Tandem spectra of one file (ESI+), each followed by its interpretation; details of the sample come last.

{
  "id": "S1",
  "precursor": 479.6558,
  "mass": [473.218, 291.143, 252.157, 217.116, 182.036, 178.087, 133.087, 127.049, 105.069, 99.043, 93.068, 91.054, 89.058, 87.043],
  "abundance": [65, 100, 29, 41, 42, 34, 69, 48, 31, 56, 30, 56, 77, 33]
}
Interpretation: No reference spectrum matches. No formula scored well. Fragments with one fitting formula: 91.054 C7H7+. Possible markers: 91.054 (benzyl or tropylium). Retention time: 183 s.

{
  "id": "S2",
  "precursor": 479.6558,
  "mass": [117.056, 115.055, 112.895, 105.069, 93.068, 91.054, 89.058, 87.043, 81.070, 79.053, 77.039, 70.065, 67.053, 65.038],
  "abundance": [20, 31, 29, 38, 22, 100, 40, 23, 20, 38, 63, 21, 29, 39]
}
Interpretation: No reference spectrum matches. No formula scored well. Fragments with one fitting formula: 91.054 C7H7+, 81.070 C6H9+, 70.065 C4H8N+. Possible markers: 91.054 (benzyl or tropylium), 70.065 (proline immonium). Retention time: 183 s.

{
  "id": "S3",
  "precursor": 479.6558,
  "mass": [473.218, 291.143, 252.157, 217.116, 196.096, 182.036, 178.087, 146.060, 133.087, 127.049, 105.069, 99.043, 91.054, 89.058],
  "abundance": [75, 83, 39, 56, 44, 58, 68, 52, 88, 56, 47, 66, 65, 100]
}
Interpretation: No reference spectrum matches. No formula scored well. Fragments with one fitting formula: 91.054 C7H7+. Possible markers: 91.054 (benzyl or tropylium). Retention time: 184 s.

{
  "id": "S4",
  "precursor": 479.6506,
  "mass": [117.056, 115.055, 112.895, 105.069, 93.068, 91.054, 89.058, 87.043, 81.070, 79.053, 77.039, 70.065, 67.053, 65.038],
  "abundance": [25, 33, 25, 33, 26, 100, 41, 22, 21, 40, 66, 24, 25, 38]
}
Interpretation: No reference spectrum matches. No formula scored well. Fragments with one fitting formula: 91.054 C7H7+, 81.070 C6H9+, 70.065 C4H8N+. Possible markers: 91.054 (benzyl or tropylium), 70.065 (proline immonium). Retention time: 184 s.

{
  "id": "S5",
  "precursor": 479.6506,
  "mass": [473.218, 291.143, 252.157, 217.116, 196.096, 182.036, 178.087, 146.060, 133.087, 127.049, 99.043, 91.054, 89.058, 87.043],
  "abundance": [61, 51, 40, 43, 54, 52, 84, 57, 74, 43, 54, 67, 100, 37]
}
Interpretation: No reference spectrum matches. No formula scored well. Fragments with one fitting formula: 91.054 C7H7+. Possible markers: 91.054 (benzyl or tropylium). Retention time: 184 s.

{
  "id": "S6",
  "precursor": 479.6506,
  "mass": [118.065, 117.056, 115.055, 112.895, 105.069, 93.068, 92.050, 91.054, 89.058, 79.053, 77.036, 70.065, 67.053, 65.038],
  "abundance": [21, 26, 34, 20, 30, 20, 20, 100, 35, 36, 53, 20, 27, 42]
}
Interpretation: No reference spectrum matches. No formula scored well. Fragments with one fitting formula: 92.050 C6H6N+, 91.054 C7H7+, 70.065 C4H8N+. Possible markers: 91.054 (benzyl or tropylium), 70.065 (proline immonium). Retention time: 184 s.

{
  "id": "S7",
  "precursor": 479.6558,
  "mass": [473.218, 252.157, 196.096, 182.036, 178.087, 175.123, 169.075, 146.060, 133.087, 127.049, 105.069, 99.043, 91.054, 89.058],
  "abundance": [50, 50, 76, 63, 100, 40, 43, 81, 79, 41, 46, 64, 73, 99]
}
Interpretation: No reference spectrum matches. No formula scored well. Fragments with one fitting formula: 91.054 C7H7+. Possible markers: 91.054 (benzyl or tropylium). Retention time: 185 s.

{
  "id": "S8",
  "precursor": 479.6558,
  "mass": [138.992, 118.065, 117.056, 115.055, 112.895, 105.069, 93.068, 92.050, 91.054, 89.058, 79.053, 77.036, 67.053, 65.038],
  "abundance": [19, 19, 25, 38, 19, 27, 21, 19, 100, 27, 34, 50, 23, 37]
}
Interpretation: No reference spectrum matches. No formula scored well. Fragments with one fitting formula: 92.050 C6H6N+, 91.054 C7H7+. Possible markers: 91.054 (benzyl or tropylium). Retention time: 185 s.

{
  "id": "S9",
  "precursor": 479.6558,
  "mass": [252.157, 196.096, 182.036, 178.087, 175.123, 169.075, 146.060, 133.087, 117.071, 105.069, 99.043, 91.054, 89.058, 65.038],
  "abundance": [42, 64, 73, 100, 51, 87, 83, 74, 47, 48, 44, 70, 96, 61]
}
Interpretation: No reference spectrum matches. No formula scored well. Fragments with one fitting formula: 91.054 C7H7+. Possible markers: 91.054 (benzyl or tropylium). Retention time: 185 s.

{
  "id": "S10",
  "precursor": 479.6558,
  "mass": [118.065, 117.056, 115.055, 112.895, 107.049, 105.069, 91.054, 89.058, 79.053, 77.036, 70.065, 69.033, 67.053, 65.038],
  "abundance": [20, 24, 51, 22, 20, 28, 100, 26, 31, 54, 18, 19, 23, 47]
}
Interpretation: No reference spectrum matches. No formula scored well. Fragments with one fitting formula: 107.049 C7H7O+, 91.054 C7H7+, 70.065 C4H8N+. Possible markers: 91.054 (benzyl or tropylium), 70.065 (proline immonium). Retention time: 185 s.

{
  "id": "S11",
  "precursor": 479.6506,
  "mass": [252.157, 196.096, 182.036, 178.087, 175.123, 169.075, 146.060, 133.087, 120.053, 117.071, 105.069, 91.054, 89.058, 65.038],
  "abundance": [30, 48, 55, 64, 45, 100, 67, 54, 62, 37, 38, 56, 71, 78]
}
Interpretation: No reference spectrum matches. No formula scored well. Fragments with one fitting formula: 91.054 C7H7+. Possible markers: 91.054 (benzyl or tropylium). Retention time: 186 s.

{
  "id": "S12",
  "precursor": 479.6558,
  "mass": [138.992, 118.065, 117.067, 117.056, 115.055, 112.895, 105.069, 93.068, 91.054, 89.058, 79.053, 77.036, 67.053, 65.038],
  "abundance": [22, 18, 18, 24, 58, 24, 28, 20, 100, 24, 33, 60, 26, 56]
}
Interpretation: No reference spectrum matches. No formula scored well. Fragments with one fitting formula: 91.054 C7H7+. Possible markers: 91.054 (benzyl or tropylium). Retention time: 186 s.

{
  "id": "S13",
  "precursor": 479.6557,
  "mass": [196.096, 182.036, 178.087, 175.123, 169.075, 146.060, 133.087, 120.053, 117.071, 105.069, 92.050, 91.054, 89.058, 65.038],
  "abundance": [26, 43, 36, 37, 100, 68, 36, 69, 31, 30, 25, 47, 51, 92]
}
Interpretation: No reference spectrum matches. No formula scored well. Fragments with one fitting formula: 92.050 C6H6N+, 91.054 C7H7+. Possible markers: 91.054 (benzyl or tropylium). Retention time: 186 s.

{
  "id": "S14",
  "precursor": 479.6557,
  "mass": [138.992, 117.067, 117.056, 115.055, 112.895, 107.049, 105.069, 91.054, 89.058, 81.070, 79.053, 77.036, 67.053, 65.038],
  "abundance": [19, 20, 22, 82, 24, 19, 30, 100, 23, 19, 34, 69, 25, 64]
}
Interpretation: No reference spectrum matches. No formula scored well. Fragments with one fitting formula: 107.049 C7H7O+, 91.054 C7H7+, 81.070 C6H9+. Possible markers: 91.054 (benzyl or tropylium). Retention time: 186 s.

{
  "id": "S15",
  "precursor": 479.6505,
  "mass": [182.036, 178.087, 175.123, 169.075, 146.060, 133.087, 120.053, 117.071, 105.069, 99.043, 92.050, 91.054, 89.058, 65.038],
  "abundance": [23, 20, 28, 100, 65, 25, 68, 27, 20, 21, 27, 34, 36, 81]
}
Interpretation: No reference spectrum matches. No formula scored well. Fragments with one fitting formula: 92.050 C6H6N+, 91.054 C7H7+. Possible markers: 91.054 (benzyl or tropylium). Retention time: 187 s.

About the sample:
Species named by the depositors: Water
Material: river water passive sampler extract
Method: in-house method, reversed-phase LC-HRMS
